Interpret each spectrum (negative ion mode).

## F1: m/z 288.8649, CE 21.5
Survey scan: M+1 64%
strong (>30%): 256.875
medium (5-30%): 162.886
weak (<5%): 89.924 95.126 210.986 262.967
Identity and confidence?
Likely inorganic or metal-containing ion. Confidence 0.65. Elutes at 27.7 min.

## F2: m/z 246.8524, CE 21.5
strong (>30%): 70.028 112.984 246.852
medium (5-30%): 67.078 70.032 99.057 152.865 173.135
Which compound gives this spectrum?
Likely inorganic or metal-containing ion. This scan alone may not settle the call. Confidence 0.78. Elutes at 27.7 min.

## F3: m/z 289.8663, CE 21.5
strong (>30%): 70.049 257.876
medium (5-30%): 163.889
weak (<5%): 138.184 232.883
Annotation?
Likely inorganic or metal-containing ion. Confidence 0.80. Elutes at 27.7 min.

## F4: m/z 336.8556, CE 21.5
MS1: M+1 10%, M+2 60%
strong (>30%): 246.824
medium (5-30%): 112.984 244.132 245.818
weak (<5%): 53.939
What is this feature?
Likely inorganic or metal-containing ion. This scan alone may not settle the call. Confidence 0.78. Elutes at 27.7 min.

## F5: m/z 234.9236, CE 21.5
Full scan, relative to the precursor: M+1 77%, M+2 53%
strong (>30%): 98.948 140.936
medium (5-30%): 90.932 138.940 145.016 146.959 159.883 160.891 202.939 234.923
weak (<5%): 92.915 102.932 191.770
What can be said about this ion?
Likely inorganic or metal-containing ion. Confidence 0.80. Elutes at 27.7 min.

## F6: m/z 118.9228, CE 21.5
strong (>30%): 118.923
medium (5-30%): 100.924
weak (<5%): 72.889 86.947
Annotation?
Likely inorganic or metal-containing ion. This scan alone may not settle the call. Confidence 0.78. The spectrum may be mixed. Elutes at 27.7 min.

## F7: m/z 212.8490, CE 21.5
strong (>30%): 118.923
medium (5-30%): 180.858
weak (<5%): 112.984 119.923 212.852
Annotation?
Likely inorganic or metal-containing ion. Confidence 0.80. The spectrum may be mixed. Elutes at 27.7 min.

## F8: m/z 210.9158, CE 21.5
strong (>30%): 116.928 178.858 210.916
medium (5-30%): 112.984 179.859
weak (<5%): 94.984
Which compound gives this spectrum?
Likely inorganic or metal-containing ion. Confidence 0.80. The spectrum may be mixed. Elutes at 27.7 min.

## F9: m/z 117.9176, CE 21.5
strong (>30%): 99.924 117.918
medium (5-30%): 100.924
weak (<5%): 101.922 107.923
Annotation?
Likely inorganic or metal-containing ion. This scan alone may not settle the call. Confidence 0.78. The spectrum may be mixed. Elutes at 27.7 min.

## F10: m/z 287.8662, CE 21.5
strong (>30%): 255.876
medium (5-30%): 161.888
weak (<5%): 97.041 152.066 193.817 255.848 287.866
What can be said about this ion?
Likely inorganic or metal-containing ion. This scan alone may not settle the call. Confidence 0.78. Elutes at 27.7 min.

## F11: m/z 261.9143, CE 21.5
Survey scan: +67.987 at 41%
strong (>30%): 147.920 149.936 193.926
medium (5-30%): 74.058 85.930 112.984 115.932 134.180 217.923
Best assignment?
Likely inorganic or metal-containing ion. Confidence 0.80. Elutes at 27.7 min.

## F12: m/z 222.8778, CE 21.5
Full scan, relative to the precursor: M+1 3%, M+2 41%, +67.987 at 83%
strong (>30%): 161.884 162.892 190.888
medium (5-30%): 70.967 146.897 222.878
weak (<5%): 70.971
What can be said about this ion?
Likely inorganic or metal-containing ion. Confidence 0.80. Elutes at 27.7 min.

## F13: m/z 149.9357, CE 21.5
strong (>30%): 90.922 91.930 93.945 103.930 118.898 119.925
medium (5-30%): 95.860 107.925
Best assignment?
Likely inorganic or metal-containing ion. Confidence 0.80. Elutes at 27.7 min.

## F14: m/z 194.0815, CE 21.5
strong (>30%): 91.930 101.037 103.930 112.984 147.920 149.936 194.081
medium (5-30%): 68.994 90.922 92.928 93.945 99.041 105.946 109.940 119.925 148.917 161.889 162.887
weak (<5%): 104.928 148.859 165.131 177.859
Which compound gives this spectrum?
Likely inorganic or metal-containing ion. Confidence 0.80. The spectrum may be mixed. Elutes at 27.7 min.

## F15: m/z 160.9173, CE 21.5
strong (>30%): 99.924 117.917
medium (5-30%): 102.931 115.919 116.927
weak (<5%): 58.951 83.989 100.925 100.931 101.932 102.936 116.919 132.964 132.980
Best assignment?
Likely inorganic or metal-containing ion. Confidence 0.80. The spectrum may be mixed. Elutes at 27.7 min.

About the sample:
Organism: Solanum lycopersicum
Acquired on: Thermo Q Exactive Plus Orbitrap
Study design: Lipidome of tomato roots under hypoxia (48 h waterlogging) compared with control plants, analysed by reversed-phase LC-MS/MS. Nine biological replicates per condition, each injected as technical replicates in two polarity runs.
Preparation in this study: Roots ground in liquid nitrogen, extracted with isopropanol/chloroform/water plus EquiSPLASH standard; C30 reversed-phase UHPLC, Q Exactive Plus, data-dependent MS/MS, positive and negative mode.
Run details: strain: Moneymaker; material: roots; treatment: control (no waterlogging); method: C30 reversed phase, negative mode; extract: isopropanol/chloroform/methanol lipid extraction
Data set: Hypoxia-driven dynamics of tomato root lipidome
